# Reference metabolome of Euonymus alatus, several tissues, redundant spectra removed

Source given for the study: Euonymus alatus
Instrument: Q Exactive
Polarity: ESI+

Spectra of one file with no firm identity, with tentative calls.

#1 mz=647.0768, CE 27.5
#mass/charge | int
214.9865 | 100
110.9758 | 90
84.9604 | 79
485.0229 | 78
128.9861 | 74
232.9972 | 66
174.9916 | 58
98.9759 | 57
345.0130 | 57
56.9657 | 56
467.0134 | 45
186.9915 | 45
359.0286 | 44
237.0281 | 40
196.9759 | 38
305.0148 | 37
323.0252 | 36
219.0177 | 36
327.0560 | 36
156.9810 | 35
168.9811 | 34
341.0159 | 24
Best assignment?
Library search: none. No formula scored well. Losses from the precursor: C6H12O6 to 467.0134.

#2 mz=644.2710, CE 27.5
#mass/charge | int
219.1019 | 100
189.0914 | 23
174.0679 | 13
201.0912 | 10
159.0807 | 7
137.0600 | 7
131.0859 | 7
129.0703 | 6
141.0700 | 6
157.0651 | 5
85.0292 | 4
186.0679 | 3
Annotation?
Best ion formula, uncertain: C33H42NO12+. (p = 0.59).
Annotated peaks: 129.0703: C10H9+; 131.0859: C10H11+; 137.0600: C8H9O2+; 141.0700: C11H9+; 157.0651: C11H9O+; 159.0807: C11H11O+; 174.0679: C11H10O2+•; 189.0914: C12H13O2+; 201.0912: C13H13O2+; 219.1019: C13H15O3+

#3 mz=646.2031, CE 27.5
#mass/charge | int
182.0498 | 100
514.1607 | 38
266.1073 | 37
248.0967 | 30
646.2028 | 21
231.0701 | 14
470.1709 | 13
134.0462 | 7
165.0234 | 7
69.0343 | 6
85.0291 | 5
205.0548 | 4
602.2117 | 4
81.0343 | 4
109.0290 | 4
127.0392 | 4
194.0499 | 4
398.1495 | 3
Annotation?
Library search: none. No formula scored well. Losses from the precursor: C5H8O4 to 514.1607, C6H8O6 to 470.1709. By mass alone: 134.0462 C5H4N5+.

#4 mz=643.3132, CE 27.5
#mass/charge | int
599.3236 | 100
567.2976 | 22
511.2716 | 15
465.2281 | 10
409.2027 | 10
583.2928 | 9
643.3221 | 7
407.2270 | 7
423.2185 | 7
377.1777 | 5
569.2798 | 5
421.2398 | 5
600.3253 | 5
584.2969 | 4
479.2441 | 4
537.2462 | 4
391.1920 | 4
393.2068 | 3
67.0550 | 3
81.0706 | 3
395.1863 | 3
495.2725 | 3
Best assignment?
Best ion formula, uncertain: C36H43N4O7+. (p = 0.54).
Annotated peaks: 377.1777: C25H21N4+; 511.2716: C31H35N4O3+; 567.2976: C34H39N4O4+; 583.2928: C34H39N4O5+; 599.3236: C35H43N4O5+; 643.3221: C36H43N4O7+ (precursor)

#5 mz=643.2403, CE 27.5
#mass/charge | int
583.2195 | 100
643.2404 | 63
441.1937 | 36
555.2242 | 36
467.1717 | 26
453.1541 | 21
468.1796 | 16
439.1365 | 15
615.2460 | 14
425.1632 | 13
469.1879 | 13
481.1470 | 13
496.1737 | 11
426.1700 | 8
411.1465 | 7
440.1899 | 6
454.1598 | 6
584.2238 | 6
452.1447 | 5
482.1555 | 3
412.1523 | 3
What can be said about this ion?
Ion C34H35N4O9+, likely [M+H]+ of C34H34N4O9; structure open. (p = 0.80).
Annotated peaks: 496.1737: C25H26N3O8+; 555.2242: C31H31N4O6+; 583.2195: C32H31N4O7+; 615.2460: C33H35N4O8+; 643.2404: C34H35N4O9+ (precursor)

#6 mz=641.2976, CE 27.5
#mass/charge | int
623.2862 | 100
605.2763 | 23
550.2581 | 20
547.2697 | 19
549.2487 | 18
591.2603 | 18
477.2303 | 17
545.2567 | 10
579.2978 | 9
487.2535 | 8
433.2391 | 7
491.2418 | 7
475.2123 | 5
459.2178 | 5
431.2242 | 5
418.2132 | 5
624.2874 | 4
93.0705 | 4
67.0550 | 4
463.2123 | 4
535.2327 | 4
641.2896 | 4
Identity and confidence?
Ion C36H41N4O7+, likely [M+H]+ of C36H40N4O7; structure open. Class: Tetrapyrroles and derivatives. (p = 0.87).
Annotated peaks: 67.0550: C5H7+; 93.0705: C7H9+; 418.2132: C25H28N3O3+; 463.2123: C28H31O6+; 475.2123: C29H31O6+; 547.2697: C33H39O7+; 549.2487: C30H35N3O7+•; 550.2581: C30H36N3O7+; 579.2978: C35H39N4O4+; 591.2603: C35H35N4O5+; 605.2763: C36H37N4O5+; 623.2862: C36H39N4O6+

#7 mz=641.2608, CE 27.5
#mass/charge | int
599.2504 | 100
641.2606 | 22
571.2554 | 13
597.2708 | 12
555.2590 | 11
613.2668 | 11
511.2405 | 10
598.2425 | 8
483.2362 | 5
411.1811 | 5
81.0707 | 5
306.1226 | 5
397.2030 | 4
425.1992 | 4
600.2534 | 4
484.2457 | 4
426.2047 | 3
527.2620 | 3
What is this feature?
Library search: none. No formula scored well. Losses from the precursor: CO to 613.2668, C2H2O to 599.2504, CO2 to 597.2708.

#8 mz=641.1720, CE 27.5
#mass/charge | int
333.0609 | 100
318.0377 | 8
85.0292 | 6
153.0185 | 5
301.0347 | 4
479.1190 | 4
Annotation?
Likely laricitrin 3-O-rutinoside, COc1cc(-c2oc3cc(O)cc(O)c3c(=O)c2OC2OC(COC3OC(C)C(O)C(O)C3O)C(O)C(O)C2O)cc(O)c1O or a close isomer (C28H32O17, [M+H]+). Class: Flavonoids. (p = 0.81).
Annotated peaks: 85.0292: C4H5O2+; 153.0185: C7H5O4+; 301.0347: C15H9O7+; 333.0609: C16H13O8+; 479.1190: C22H23O12+

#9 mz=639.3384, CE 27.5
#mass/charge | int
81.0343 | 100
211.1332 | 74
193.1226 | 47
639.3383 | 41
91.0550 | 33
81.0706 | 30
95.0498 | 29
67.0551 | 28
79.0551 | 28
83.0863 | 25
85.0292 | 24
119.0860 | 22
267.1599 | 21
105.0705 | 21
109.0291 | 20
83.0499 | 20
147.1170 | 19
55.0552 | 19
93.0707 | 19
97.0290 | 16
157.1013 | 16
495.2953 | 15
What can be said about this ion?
Best ion formula, uncertain: C33H51O12+. (p = 0.81).
Annotated peaks: 55.0552: C4H7+; 67.0551: C5H7+; 79.0551: C6H7+; 81.0343: C5H5O+; 81.0706: C6H9+; 83.0499: C5H7O+; 83.0863: C6H11+; 85.0292: C4H5O2+; 91.0550: C7H7+; 93.0707: C7H9+; 95.0498: C6H7O+; 97.0290: C5H5O2+; 105.0705: C8H9+; 109.0291: C6H5O2+; 119.0860: C9H11+; 147.1170: C11H15+; 157.1013: C12H13+; 193.1226: C12H17O2+; 211.1332: C12H19O3+; 267.1599: C15H23O4+; 495.2953: C27H43O8+; 639.3383: C33H51O12+ (precursor)

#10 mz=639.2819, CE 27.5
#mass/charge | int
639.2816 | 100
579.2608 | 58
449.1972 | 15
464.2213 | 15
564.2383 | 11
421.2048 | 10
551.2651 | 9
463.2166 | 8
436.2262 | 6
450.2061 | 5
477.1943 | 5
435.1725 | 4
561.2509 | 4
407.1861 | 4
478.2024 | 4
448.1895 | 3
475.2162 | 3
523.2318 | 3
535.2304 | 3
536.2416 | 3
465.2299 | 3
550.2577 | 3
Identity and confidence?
Ion C36H39N4O7+, likely [M+H]+ of C36H38N4O7; structure open. Class: Tetrapyrroles and derivatives. (p = 0.79).
Annotated peaks: 407.1861: C25H27O5+; 435.1725: C28H23N2O3+; 463.2166: C34H27N2+; 477.1943: C29H25N4O3+; 478.2024: C31H28NO4+; 536.2416: C29H34N3O7+; 550.2577: C30H36N3O7+; 561.2509: C34H33N4O4+; 579.2608: C34H35N4O5+; 639.2816: C36H39N4O7+ (precursor)

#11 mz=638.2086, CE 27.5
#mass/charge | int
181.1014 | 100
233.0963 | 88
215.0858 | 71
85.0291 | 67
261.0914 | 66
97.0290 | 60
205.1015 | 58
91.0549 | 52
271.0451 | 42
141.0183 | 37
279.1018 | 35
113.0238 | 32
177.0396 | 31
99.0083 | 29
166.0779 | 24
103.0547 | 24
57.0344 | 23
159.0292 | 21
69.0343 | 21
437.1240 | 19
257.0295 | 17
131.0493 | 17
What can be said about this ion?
Best ion formula, uncertain: C29H36NO15+. (p = 0.83).
Annotated peaks: 57.0344: C3H5O+; 69.0343: C4H5O+; 85.0291: C4H5O2+; 91.0549: C7H7+; 97.0290: C5H5O2+; 99.0083: C4H3O3+; 103.0547: C8H7+; 113.0238: C5H5O3+; 131.0493: C9H7O+; 141.0183: C6H5O4+; 159.0292: C6H7O5+; 166.0779: C13H10+•; 177.0396: C6H9O6+; 181.1014: C14H13+; 205.1015: C16H13+; 215.0858: C17H11+; 233.0963: C17H13O+; 257.0295: C10H9O8+; 261.0914: C18H13O2+; 271.0451: C11H11O8+; 279.1018: C18H15O3+

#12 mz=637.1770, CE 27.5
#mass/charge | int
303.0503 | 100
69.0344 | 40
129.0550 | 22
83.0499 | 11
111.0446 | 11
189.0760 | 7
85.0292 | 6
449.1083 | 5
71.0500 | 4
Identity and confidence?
[M+H]+ of C29H32O16; a weak lead is Quercetin 3-(4''-acetylrhamnoside) 7-rhamnoside, CC(=O)OC1C(C)OC(Oc2c(-c3ccc(O)c(O)c3)oc3cc(OC4OC(C)C(O)C(O)C4O)cc(O)c3c2=O)C(O)C1O or something close to it. Class: Flavonoids. (p = 0.54).
Structure candidates for C29H32O16 [M+H]+, most likely first: Quercetin 3-(4''-acetylrhamnoside) 7-rhamnoside, CC(=O)OC1C(C)OC(Oc2c(-c3ccc(O)c(O)c3)oc3cc(OC4OC(C)C(O)C(O)C4O)cc(O)c3c2=O)C(O)C1O (0.54); other (0.46)
Annotated peaks: 69.0344: C4H5O+; 71.0500: C4H7O+; 83.0499: C5H7O+; 85.0292: C4H5O2+; 111.0446: C6H7O2+; 129.0550: C6H9O3+; 189.0760: C8H13O5+; 303.0503: C15H11O7+; 449.1083: C21H21O11+

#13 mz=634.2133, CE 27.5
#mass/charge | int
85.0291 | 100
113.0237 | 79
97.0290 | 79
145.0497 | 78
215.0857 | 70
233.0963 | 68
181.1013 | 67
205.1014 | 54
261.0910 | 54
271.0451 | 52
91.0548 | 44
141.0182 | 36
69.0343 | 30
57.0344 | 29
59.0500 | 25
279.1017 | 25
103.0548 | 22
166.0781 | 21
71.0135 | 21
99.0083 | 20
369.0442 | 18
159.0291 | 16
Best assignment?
Ion C30H36NO14+, likely [M+NH4]+ of C30H32O14; structure open. (p = 0.89).
Annotated peaks: 57.0344: C3H5O+; 59.0500: C3H7O+; 69.0343: C4H5O+; 71.0135: C3H3O2+; 85.0291: C4H5O2+; 91.0548: C7H7+; 97.0290: C5H5O2+; 99.0083: C4H3O3+; 103.0548: C8H7+; 113.0237: C5H5O3+; 141.0182: C6H5O4+; 145.0497: C6H9O4+; 159.0291: C6H7O5+; 166.0781: C13H10+•; 181.1013: C14H13+; 205.1014: C16H13+; 215.0857: C17H11+; 233.0963: C17H13O+; 261.0910: C18H13O2+; 271.0451: C11H11O8+; 279.1017: C18H15O3+

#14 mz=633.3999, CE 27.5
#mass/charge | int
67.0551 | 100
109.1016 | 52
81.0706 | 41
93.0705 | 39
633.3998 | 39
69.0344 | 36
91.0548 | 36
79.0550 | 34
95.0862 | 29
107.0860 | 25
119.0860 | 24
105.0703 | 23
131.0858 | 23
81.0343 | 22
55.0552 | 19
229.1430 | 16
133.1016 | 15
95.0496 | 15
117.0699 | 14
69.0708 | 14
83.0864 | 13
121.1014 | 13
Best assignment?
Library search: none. No formula scored well. By mass alone: 133.1016 C10H13+, 131.0858 C10H11+, 121.1014 C9H13+, 119.0860 C9H11+, 117.0699 C9H9+, 109.1016 C8H13+, 107.0860 C8H11+, 105.0703 C8H9+, 95.0862 C7H11+, 95.0496 C6H7O+, 93.0705 C7H9+, 91.0548 C7H7+, 83.0864 C6H11+, 81.0706 C6H9+, 81.0343 C5H5O+, 79.0550 C6H7+. Often a marker: 91.0548 (benzyl or tropylium); isomers are possible.

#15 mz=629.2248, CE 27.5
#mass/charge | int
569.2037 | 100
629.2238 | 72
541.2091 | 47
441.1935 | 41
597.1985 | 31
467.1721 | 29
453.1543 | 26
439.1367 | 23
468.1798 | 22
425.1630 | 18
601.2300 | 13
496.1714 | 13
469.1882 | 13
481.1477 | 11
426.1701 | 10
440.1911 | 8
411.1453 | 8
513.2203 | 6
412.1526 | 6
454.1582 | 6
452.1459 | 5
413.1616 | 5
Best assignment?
Best ion formula, uncertain: C33H33N4O9+. (p = 0.59).
Annotated peaks: 425.1630: C25H21N4O3+; 452.1459: C23H22N3O7+; 481.1477: C24H23N3O8+•; 496.1714: C25H26N3O8+; 541.2091: C30H29N4O6+; 569.2037: C31H29N4O7+; 597.1985: C32H29N4O8+; 601.2300: C32H33N4O8+; 629.2238: C33H33N4O9+ (precursor)

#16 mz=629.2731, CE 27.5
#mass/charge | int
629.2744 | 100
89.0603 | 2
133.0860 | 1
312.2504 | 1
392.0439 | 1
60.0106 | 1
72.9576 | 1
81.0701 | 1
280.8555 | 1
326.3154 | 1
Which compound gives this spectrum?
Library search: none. No formula scored well. By mass alone: 133.0860 C6H13O3+, 89.0603 C4H9O2+, 81.0701 C6H9+. Often a marker: 133.0860 (polyethylene glycol unit), 89.0603 (polyethylene glycol unit); isomers are possible.

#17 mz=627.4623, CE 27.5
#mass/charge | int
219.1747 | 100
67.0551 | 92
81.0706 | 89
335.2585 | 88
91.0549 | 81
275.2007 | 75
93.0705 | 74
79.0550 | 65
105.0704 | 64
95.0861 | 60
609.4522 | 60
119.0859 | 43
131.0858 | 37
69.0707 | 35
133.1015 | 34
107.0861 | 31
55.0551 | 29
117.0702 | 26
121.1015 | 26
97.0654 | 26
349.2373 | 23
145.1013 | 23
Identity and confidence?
Best ion formula, uncertain: C39H63O6+.
Annotated peaks: 55.0551: C4H7+; 67.0551: C5H7+; 69.0707: C5H9+; 79.0550: C6H7+; 81.0706: C6H9+; 91.0549: C7H7+; 93.0705: C7H9+; 95.0861: C7H11+; 97.0654: C6H9O+; 105.0704: C8H9+; 107.0861: C8H11+; 117.0702: C9H9+; 119.0859: C9H11+; 121.1015: C9H13+; 131.0858: C10H11+; 133.1015: C10H13+; 145.1013: C11H13+; 219.1747: C15H23O+; 275.2007: C18H27O2+; 335.2585: C21H35O3+; 349.2373: C21H33O4+; 609.4522: C39H61O5+

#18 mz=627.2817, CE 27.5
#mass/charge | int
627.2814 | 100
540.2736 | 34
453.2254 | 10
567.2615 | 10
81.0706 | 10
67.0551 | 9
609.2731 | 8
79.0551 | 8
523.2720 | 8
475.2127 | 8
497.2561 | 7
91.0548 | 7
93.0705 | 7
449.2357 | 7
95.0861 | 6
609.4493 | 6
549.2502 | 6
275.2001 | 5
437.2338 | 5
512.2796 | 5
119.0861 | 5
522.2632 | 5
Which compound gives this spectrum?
Best ion formula, uncertain: C35H39N4O7+. (p = 0.77).
Annotated peaks: 67.0551: C5H7+; 79.0551: C6H7+; 81.0706: C6H9+; 91.0548: C7H7+; 93.0705: C7H9+; 95.0861: C7H11+; 119.0861: C9H11+; 275.2001: C16H25N3O+•; 449.2357: C29H29N4O+; 549.2502: C33H33N4O4+; 567.2615: C33H35N4O5+; 609.2731: C35H37N4O6+; 627.2814: C35H39N4O7+ (precursor)

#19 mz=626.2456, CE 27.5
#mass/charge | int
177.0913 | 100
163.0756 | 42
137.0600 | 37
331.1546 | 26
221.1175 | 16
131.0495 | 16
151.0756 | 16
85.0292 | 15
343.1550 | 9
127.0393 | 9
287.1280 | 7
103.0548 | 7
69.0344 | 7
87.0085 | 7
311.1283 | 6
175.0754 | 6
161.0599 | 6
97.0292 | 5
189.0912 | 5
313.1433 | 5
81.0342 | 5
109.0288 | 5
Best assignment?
Ion C29H40NO14+, likely [M+NH4]+ of C29H36O14; structure open. (p = 0.87).
Structure candidates for C29H36O14 [M+NH4]+, most likely first: COc1cc(C2Oc3c(OC)cc(CCCO)cc3C2COC2OC(COC(=O)CC(=O)O)C(O)C(O)C2O)ccc1O (in silico) (0.19); other (0.81)
Annotated peaks: 69.0344: C4H5O+; 81.0342: C5H5O+; 85.0292: C4H5O2+; 87.0085: C3H3O3+; 97.0292: C5H5O2+; 103.0548: C8H7+; 109.0288: C6H5O2+; 127.0393: C6H7O3+; 131.0495: C9H7O+; 137.0600: C8H9O2+; 151.0756: C9H11O2+; 161.0599: C10H9O2+; 163.0756: C10H11O2+; 175.0754: C11H11O2+; 177.0913: C11H13O2+; 189.0912: C12H13O2+; 221.1175: C13H17O3+; 287.1280: C17H19O4+; 311.1283: C19H19O4+; 313.1433: C19H21O4+; 331.1546: C19H23O5+; 343.1550: C20H23O5+

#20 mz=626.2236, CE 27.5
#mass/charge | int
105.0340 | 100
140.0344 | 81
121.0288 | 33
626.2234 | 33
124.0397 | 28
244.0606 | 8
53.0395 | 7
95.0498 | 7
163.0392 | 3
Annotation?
Best ion formula, uncertain: C32H36NO12+. (p = 0.51).
Annotated peaks: 53.0395: C4H5+; 95.0498: C6H7O+; 105.0340: C7H5O+; 121.0288: C7H5O2+; 124.0397: C6H6NO2+; 140.0344: C6H6NO3+; 244.0606: C13H10NO4+; 626.2234: C32H36NO12+ (precursor)

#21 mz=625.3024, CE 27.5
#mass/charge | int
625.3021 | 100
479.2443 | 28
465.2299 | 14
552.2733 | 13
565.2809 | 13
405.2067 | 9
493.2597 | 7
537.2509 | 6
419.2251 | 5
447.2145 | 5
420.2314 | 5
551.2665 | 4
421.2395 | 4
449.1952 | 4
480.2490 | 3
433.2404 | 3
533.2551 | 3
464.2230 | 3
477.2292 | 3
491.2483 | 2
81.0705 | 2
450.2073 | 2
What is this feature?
Ion C36H41N4O6+, likely [M+H]+ of C36H40N4O6; structure open. Class: Tetrapyrroles and derivatives. (p = 0.83).
Structure candidates for C36H40N4O6 [M+H]+, most likely first: COC(=O)CCC1=C(C)c2cc3[nH]c(cc3C)cc3[nH]c(cc4nc(cc1n2)C(CCC(=O)OC)=C4C)c(CCC(=O)OC)c3C (0.09); COC(=O)CCC1=C(C)c2cc3[nH]c(cc4[nH]c(cc5nc(cc1n2)C(CCC(=O)OC)=C5C)c(=C(C)O)c4C)c(=C(C)O)c3C (0.03); other (0.88)
Annotated peaks: 81.0705: C6H9+; 405.2067: C26H29O4+; 419.2251: C28H27N4+; 433.2404: C29H29N4+; 449.1952: C25H27N3O5+•; 450.2073: C30H28NO3+; 464.2230: C31H30NO3+; 533.2551: C33H33N4O3+; 537.2509: C32H33N4O4+; 551.2665: C33H35N4O4+; 552.2733: C33H36N4O4+•; 565.2809: C34H37N4O4+; 625.3021: C36H41N4O6+ (precursor)

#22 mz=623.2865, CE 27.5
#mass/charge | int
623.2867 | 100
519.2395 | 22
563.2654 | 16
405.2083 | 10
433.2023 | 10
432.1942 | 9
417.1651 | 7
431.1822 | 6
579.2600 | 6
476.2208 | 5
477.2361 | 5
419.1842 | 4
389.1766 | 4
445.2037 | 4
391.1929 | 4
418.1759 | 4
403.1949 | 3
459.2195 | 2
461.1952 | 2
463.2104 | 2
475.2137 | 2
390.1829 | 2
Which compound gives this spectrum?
Best ion formula, uncertain: C36H39N4O6+. (p = 0.51).
Annotated peaks: 403.1949: C29H25NO+•; 417.1651: C33H21+; 418.1759: C24H24N3O4+; 419.1842: C24H25N3O4+•; 431.1822: C34H23+; 461.1952: C26H27N3O5+•; 519.2395: C32H31N4O3+; 563.2654: C34H35N4O4+; 579.2600: C34H35N4O5+; 623.2867: C36H39N4O6+ (precursor)
